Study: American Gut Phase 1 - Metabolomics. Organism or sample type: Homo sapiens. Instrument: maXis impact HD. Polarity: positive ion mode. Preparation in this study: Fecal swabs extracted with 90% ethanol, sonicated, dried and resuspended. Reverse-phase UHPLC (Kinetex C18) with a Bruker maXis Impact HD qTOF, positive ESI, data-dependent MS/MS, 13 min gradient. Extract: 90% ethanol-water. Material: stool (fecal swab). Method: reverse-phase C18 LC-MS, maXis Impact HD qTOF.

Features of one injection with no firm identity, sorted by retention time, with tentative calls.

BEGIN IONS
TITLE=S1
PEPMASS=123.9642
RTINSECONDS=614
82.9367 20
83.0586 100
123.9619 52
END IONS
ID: Reads as inorganic or metal-containing ion. This scan alone may not settle the call.

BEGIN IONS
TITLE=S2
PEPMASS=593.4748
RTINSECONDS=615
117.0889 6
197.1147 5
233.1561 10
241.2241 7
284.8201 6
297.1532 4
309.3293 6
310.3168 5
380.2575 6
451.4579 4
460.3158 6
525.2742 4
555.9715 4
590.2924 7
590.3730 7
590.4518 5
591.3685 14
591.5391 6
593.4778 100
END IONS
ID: Tentative composition C36H65O6+. This scan alone may not settle the call.

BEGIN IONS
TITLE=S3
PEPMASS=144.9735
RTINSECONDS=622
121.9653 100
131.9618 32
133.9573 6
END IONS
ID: Reads as inorganic or metal-containing ion.

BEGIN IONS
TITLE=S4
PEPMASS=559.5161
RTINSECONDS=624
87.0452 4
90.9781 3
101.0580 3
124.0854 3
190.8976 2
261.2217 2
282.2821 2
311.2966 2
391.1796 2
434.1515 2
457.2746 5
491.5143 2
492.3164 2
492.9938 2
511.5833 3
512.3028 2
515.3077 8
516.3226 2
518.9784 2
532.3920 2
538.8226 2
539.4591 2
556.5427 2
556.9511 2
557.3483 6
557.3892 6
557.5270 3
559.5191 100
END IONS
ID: Tentative composition C34H68N2NaO2+. Another ion of the same compound would help confirm this.

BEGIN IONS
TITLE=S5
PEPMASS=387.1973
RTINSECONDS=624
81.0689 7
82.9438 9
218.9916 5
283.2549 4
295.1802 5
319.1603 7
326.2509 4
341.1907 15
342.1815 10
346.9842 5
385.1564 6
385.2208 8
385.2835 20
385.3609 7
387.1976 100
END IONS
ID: Losses from the precursor: CH2O2 to 341.1907. Fragments with one fitting formula: 81.0689 C6H9+. Formula: undetermined. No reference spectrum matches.

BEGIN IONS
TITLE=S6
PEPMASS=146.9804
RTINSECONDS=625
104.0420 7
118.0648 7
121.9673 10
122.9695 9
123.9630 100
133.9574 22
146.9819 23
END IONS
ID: Reads as inorganic or metal-containing ion.

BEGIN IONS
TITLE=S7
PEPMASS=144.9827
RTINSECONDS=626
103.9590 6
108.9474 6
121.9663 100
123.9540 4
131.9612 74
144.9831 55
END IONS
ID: Reads as inorganic or metal-containing ion.

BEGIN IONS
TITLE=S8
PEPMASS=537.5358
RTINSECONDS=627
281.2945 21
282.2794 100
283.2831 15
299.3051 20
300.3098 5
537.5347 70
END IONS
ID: [M+H]+ of C34H68N2O2; a weak lead is N-[2-(hexadecanoylamino)ethyl]hexadecanamide, CCCCCCCCCCCCCCCC(=O)NCCNC(=O)CCCCCCCCCCCCCCC or something close to it. Class: Fatty Acyls.
Peak formulas, by exact mass: 281.2945: C18H37N2+; 282.2794: C18H36NO+; 299.3051: C18H39N2O+; 537.5347: precursor
Ranked candidates for C34H68N2O2 [M+H]+: 68% N-[2-(hexadecanoylamino)ethyl]hexadecanamide, CCCCCCCCCCCCCCCC(=O)NCCNC(=O)CCCCCCCCCCCCCCC; 32% something else

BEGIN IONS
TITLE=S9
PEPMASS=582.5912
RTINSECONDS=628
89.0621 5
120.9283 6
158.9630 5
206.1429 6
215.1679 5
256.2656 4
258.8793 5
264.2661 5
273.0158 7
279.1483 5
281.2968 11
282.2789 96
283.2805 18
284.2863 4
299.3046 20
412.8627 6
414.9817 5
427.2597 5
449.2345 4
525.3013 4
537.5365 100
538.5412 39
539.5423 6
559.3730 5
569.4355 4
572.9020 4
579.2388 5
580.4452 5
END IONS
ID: [M+NH4]+ of C36H72N2O2; a weak lead is N-[2-(hexadecanoylamino)ethyl]octadecanamide, CCCCCCCCCCCCCCCCCC(=O)NCCNC(=O)CCCCCCCCCCCCCCC or something close to it.
Peak formulas, by exact mass: 282.2789: C18H36NO+; 299.3046: C18H39N2O+; 537.5365: C34H69N2O2+
Ranked candidates for C36H72N2O2 [M+NH4]+: 67% N-[2-(hexadecanoylamino)ethyl]octadecanamide, CCCCCCCCCCCCCCCCCC(=O)NCCNC(=O)CCCCCCCCCCCCCCC; 33% something else

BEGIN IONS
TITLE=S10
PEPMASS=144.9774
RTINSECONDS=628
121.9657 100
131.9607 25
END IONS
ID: Reads as inorganic or metal-containing ion. This scan alone may not settle the call.

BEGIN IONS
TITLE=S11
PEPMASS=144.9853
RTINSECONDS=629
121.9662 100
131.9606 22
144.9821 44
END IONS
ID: Reads as inorganic or metal-containing ion. This scan alone may not settle the call.

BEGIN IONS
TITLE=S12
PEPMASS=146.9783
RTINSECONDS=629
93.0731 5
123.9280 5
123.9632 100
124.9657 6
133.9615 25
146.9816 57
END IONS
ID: Reads as inorganic or metal-containing ion.
